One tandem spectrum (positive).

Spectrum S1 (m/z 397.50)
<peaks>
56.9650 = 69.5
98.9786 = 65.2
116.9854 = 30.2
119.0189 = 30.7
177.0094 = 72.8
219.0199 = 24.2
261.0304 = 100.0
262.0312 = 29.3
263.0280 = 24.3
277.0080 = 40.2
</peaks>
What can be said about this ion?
Reads as inorganic or metal-containing ion. A better scan would help confirm this. Confidence 0.78. Retention 4.2 min.

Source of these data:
Species named by the depositors: Air samples (PM2.5)
Acquired on: Q Exactive HF-X
Extract: water (water-soluble organic compounds)
Material: PM2.5 air particulate
Data set: MCOH LC-Orbitrap HRMS ESI+ WSOC Dataset
